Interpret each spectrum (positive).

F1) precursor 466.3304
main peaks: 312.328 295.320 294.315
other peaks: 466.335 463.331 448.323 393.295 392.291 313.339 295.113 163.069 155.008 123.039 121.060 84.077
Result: A weak lead: LPE O-18:1, C23H48NO6P, [M+H]+. Another ion of the same compound would help confirm this. Retention time: 8.7 min.

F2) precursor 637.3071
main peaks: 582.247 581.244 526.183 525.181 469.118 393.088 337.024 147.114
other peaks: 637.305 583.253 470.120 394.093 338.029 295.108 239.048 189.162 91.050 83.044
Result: Mass differences fit C4H8 to 581.244. Tentative composition C33H51O8P2+. Retention time: 9.9 min.
Possible structures for C33H50O8P2 [M+H]+ (probability): CC(C)(C)c1ccc(OP2(=O)OCC3(CO2)COP(=O)(Oc2ccc(C(C)(C)C)cc2C(C)(C)C)OC3)c(C(C)(C)C)c1 (0.44) | other (0.56)

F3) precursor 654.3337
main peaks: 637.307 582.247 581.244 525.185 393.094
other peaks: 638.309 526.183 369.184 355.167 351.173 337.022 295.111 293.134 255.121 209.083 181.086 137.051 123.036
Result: Mass differences fit NH3 to 637.307. Tentative composition C33H54NO8P2+. The call may need more than this one scan. Retention time: 9.9 min.
Possible structures for C33H50O8P2 [M+NH4]+ (probability): CC(C)(C)c1ccc(OP2(=O)OCC3(CO2)COP(=O)(Oc2ccc(C(C)(C)C)cc2C(C)(C)C)OC3)c(C(C)(C)C)c1 (0.25) | other (0.75)

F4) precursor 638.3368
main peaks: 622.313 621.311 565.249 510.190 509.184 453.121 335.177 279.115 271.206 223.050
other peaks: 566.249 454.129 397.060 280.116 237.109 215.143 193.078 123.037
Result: Mass differences fit NH3 to 621.311. Fragments: 621.311 C33H51O7P2+, 565.249 C29H43O7P2+, 509.184 C25H35O7P2+, 453.121 C21H27O7P2+, 397.060 C17H19O7P2+, 271.206 C19H27O+. [M+NH4]+ of C33H50O7P2; best candidate, uncertain: CC(C)(C)c1ccc(OP2OCC3(CO2)COP(=O)(Oc2ccc(C(C)(C)C)cc2C(C)(C)C)OC3)c(C(C)(C)C)c1. Retention time: 11.1 min.
Possible structures for C33H50O7P2 [M+NH4]+ (probability): CC(C)(C)c1ccc(OP2OCC3(CO2)COP(=O)(Oc2ccc(C(C)(C)C)cc2C(C)(C)C)OC3)c(C(C)(C)C)c1 (0.51) | other (0.49)

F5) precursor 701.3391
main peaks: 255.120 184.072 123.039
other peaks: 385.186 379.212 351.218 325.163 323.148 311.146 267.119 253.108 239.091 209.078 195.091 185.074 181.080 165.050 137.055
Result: Candidate ion formulas, none certain: C41H47F2N2O6+ (score 0.84, explains 96%). If right, neutral C41H46F2N2O6, [M+H]+. Assuming C41H47F2N2O6+: fragment formulas: 379.212 C21H31O6+, 325.163 C17H25O6+, 323.148 C17H23O6+, 181.080 C5H13N2O5+, 137.055 C3H9N2O4+, 123.039 C2H7N2O4+. Retention time: 11.3 min.

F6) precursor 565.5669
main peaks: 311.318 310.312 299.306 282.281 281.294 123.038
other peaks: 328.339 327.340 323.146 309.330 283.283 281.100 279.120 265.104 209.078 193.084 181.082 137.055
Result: Tentative composition C36H73N2O2+. This scan alone may not settle the call. Retention time: 12.0 min.
Possible structures for C36H72N2O2 [M+H]+ (probability): N-[2-(hexadecanoylamino)ethyl]octadecanamide, CCCCCCCCCCCCCCCCCC(=O)NCCNC(=O)CCCCCCCCCCCCCCC (0.14) | N-[4-(hexadecanoylamino)butyl]hexadecanamide, CCCCCCCCCCCCCCCC(=O)NCCCCNC(=O)CCCCCCCCCCCCCCC (0.07) | other (0.79)

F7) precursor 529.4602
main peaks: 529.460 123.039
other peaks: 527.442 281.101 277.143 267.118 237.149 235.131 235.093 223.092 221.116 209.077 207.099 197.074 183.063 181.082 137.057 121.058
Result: Tentative composition C33H62NaO3+. Another ion of the same compound would help confirm this. Retention time: 12.0 min.

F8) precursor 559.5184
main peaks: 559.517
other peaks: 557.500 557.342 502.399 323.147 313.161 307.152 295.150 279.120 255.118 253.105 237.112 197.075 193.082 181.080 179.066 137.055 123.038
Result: Tentative composition C34H68N2NaO2+. Another ion of the same compound would help confirm this. Retention time: 13.5 min.

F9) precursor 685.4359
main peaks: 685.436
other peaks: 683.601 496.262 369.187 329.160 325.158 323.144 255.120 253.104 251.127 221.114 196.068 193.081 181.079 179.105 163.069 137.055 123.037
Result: Composition C42H63NaO4P+; not identified further. Another ion of the same compound would help confirm this. Retention time: 13.7 min.

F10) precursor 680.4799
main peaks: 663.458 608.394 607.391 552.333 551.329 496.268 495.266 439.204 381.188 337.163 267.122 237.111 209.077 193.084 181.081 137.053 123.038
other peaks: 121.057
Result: [M+NH4]+ of C42H63O4P, probably Tris(2,4-di-tert-butylphenyl)phosphate, CC(C)(C)c1ccc(OP(=O)(Oc2ccc(C(C)(C)C)cc2C(C)(C)C)Oc2ccc(C(C)(C)C)cc2C(C)(C)C)c(C(C)(C)C)c1. Class: Organic phosphoric acids and derivatives. This scan alone may not settle the call. Retention time: 13.7 min.
Possible structures for C42H63O4P [M+NH4]+ (probability): Tris(2,4-di-tert-butylphenyl)phosphate, CC(C)(C)c1ccc(OP(=O)(Oc2ccc(C(C)(C)C)cc2C(C)(C)C)Oc2ccc(C(C)(C)C)cc2C(C)(C)C)c(C(C)(C)C)c1 (0.75) | other (0.25)

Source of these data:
Source: Homo sapiens
Mass spectrometer: maXis
Preparation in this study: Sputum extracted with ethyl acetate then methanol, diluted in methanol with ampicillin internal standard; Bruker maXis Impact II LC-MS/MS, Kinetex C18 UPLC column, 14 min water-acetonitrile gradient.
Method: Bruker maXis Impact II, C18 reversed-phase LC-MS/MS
Material: sputum
Clinical group: cystic fibrosis
Extract: ethyl acetate and methanol
Project: Longitudinal CF Sputum Samples
Tags: Cystic Fibrosis
